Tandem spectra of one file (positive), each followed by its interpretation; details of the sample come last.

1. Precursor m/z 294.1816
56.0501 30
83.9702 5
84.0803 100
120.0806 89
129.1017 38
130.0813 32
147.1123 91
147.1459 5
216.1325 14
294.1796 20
[M+H]+ of C15H23N3O3; probably phenylalanyllysine, NCCCCC(NC(=O)C(N)Cc1ccccc1)C(=O)O or a near isomer. Likely class: Carboxylic acids and derivatives. It comes off at 40.1 min.
Annotated peaks: 56.0501 = C3H6N+; 84.0803 = C5H10N+; 120.0806 = C8H10N+; 129.1017 = C6H13N2O+; 147.1123 = C6H15N2O2+; 294.1796 = C15H24N3O3+ precursor
Ranked candidates for C15H23N3O3 [M+H]+: phenylalanyllysine, NCCCCC(NC(=O)C(N)Cc1ccccc1)C(=O)O 0.73; Lysylphenylalanine, NCCCCC(N)C(=O)NC(Cc1ccccc1)C(=O)O 0.03; none of these 0.24

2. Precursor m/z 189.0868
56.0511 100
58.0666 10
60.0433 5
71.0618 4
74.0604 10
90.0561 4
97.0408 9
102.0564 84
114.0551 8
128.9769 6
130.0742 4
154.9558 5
Tentative composition C7H13N2O4+. This spectrum alone may not be enough to confirm it. It comes off at 40.0 min.

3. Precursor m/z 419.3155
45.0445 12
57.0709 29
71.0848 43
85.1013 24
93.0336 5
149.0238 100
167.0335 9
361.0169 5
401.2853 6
Candidate ion formulas, none certain: C26H43O4+ (74% of fragment height). The first would be C26H42O4 as [M+H]+. If C26H43O4+: fragments: 167.0335 C8H7O4+, 149.0238 C8H5O3+, 93.0336 C6H5O+, 85.1013 C6H13+, 71.0848 C5H11+, 57.0709 C4H9+. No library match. It comes off at 40.6 min.

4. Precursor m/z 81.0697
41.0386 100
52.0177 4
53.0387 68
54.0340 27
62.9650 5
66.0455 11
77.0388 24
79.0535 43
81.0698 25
Tentative composition C6H9+. It comes off at 40.7 min.
Annotated peaks: 41.0386 = C3H5+ (loss of C3H4); 53.0387 = C4H5+ (loss of C2H4); 81.0698 = C6H9+ precursor

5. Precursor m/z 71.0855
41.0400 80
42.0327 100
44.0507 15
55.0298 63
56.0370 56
Tentative composition C5H11+. Some main peaks are unassigned, so the spectrum may be mixed. It comes off at 39.8 min.

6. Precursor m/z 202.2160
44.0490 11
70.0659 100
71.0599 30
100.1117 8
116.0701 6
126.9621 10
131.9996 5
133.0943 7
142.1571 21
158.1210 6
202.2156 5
Tentative composition C12H28NO+. It comes off at 40.2 min.
Annotated peaks: 44.0490 = C2H6N+; 70.0659 = C4H8N+; 100.1117 = C6H14N+; 202.2156 = C12H28NO+ precursor

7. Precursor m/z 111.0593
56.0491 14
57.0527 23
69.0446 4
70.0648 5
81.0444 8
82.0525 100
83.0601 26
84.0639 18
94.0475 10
No formula scored well. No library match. It comes off at 40.8 min.

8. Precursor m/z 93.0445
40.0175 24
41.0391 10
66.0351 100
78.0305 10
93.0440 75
Tentative composition C5H5N2+. Another ion of the same compound would help confirm this. It comes off at 40.8 min.

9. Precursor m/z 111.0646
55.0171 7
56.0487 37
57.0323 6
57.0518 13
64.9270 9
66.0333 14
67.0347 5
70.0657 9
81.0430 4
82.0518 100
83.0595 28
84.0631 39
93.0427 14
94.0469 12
Low-mass fragments fit 66.0333 C4H4N+, 56.0487 C3H6N+. No formula scored well. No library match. It comes off at 41.2 min.

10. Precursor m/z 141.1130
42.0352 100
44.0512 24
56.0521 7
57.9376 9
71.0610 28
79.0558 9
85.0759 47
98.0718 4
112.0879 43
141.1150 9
Tentative composition C6H13N4+. Another ion of the same compound would help confirm this. It comes off at 40.0 min.

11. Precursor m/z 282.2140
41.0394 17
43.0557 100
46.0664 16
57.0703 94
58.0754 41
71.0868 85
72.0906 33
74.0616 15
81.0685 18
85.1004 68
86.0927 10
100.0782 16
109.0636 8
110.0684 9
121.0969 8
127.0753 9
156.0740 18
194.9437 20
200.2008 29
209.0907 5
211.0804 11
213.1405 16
Low-mass fragments fit 121.0969 C4H13N2O2+, 85.1004 C6H13+, 57.0703 C4H9+, 41.0394 C3H5+. No formula scored well. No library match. It comes off at 41.2 min.

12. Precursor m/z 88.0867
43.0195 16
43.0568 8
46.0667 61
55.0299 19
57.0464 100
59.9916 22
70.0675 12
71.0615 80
Neutral losses: NH3 to 71.0615. No formula scored well. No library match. It comes off at 40.1 min.

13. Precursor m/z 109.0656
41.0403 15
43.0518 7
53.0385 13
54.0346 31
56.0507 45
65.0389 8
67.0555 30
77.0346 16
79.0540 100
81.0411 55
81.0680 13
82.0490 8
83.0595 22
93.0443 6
Neutral losses: C2H2O to 67.0555. Low-mass fragments fit 79.0540 C6H7+, 65.0389 C5H5+, 54.0346 C3H4N+, 53.0385 C4H5+. No formula scored well. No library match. It comes off at 40.5 min.

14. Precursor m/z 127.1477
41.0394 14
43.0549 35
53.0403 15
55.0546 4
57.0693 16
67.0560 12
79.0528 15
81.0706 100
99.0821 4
The ion is C9H19+. Some main peaks are unassigned, so the spectrum may be mixed. It comes off at 40.8 min.

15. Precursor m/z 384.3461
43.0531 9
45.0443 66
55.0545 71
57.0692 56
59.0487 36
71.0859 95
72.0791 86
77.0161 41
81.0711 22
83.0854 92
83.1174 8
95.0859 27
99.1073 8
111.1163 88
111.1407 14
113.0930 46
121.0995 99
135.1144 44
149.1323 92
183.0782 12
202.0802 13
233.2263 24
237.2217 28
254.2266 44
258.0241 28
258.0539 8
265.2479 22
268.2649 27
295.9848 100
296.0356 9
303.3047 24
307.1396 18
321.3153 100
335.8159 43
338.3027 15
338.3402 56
The ion is C23H46NO3+. It comes off at 41.0 min.
Annotated peaks: 55.0545 = C4H7+; 57.0692 = C4H9+; 59.0487 = C3H7O+; 71.0859 = C5H11+; 83.0854 = C6H11+; 95.0859 = C7H11+; 111.1163 = C8H15+; 149.1323 = C11H17+; 237.2217 = C16H29O+; 268.2649 = C17H34NO+; 303.3047 = C22H39+ (loss of CH7NO3); 321.3153 = C22H41O+ (loss of CH5NO2); 338.3402 = C22H44NO+ (loss of CH2O2)

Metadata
Species: Homo sapiens
Acquired on: 6545 Q-TOF LC/MS
Study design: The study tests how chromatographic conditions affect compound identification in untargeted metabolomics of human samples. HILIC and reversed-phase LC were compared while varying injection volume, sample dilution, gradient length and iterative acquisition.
Sample metadata: gradient duration: 120 min; dose: 10 uL injection
Dataset: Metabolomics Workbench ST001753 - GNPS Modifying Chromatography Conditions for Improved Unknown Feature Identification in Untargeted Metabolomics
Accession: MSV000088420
